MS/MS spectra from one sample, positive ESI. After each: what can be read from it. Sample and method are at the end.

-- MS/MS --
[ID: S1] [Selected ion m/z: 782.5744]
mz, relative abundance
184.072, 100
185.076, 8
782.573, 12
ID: C44H81NO8P+; most likely C44H80NO8P as [M+H]+. No structure assigned. Class: Glycerophospholipids. (p = 0.81). tR 631 s.
Peak formulas, by exact mass: 184.072 C5H15NO4P+; 782.573 precursor

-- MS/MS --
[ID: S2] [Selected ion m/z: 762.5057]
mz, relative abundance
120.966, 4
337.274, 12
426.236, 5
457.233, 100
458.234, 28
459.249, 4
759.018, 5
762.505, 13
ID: Tentatively LNAPE 18:2/N-18:2, CCCCCC=CCC=CCCCCCCCC(=O)NCCOP(=O)(O)OCC(O)COC(=O)CCCCCCCC=CCC=CCCCCC or a related isomer (C41H74NO8P, [M+Na]+). Class: Glycerophospholipids. (p = 0.67). tR 595 s.
Peak formulas, by exact mass: 426.236 C20H38NNaO5P+; 762.505 precursor
Ranked candidates for C41H74NO8P [M+Na]+: LNAPE 18:2/N-18:2, CCCCCC=CCC=CCCCCCCCC(=O)NCCOP(=O)(O)OCC(O)COC(=O)CCCCCCCC=CCC=CCCCCC 67%; other 33%

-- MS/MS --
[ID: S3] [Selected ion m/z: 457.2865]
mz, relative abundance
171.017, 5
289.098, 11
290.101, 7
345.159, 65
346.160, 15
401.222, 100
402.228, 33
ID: Tentative composition C28H42O3P+. (p = 0.71). tR 559 s.
Peak formulas, by exact mass: 289.098 C16H18O3P+; 345.159 C20H26O3P+; 401.222 C24H34O3P+
Ranked candidates for C28H41O3P [M+H]+: CC(C)(C)c1cc(C(C)(C)C)c2op(O)oc3c(C(C)(C)C)cc(C(C)(C)C)cc3c2c1 27%; other 73%

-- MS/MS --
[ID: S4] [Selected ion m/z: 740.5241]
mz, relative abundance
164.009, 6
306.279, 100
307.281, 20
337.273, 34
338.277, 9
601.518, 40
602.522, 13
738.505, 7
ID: [M+H]+ of C41H74NO8P; probably LNAPE 18:2/N-18:2, CCCCCC=CCC=CCCCCCCCC(=O)NCCOP(=O)(O)OCC(O)COC(=O)CCCCCCCC=CCC=CCCCCC or a near isomer. (p = 0.76). tR 579 s.
Peak formulas, by exact mass: 306.279 C20H36NO+; 337.273 C21H37O3+; 601.518 C39H69O4+
Ranked candidates for C41H74NO8P [M+H]+: LNAPE 18:2/N-18:2, CCCCCC=CCC=CCCCCCCCC(=O)NCCOP(=O)(O)OCC(O)COC(=O)CCCCCCCC=CCC=CCCCCC 76%; other 24%

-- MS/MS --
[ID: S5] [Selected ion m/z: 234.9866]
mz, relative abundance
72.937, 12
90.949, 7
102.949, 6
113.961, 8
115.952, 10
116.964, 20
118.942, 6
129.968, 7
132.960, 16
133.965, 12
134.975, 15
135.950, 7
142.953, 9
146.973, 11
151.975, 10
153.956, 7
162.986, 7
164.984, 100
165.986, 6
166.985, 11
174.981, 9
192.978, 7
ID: Likely inorganic or metal-containing ion. (p = 0.80). tR 812 s.

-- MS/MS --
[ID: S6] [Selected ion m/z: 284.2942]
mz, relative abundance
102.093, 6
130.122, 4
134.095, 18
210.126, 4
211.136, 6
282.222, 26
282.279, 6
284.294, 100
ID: Tentative composition C18H38NO+. tR 530 s.

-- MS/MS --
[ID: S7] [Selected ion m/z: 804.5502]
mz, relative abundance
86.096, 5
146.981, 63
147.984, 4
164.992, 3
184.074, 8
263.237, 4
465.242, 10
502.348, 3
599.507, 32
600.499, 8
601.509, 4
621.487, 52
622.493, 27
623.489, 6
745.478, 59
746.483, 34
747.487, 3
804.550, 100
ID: Tentatively the lipid PC 36:4 (C44H80NO8P, [M+Na]+). (p = 0.60). tR 570 s.
Peak formulas, by exact mass: 86.096 C5H12N+; 146.981 C2H5NaO4P+; 164.992 C2H7NaO5P+; 745.478 C41H71NaO8P+; 804.550 precursor

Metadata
Acquired on: maXis
This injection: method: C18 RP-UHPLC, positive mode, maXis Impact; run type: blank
Data set: GFOP - Food - Plate3 fermentedLQ
Accession: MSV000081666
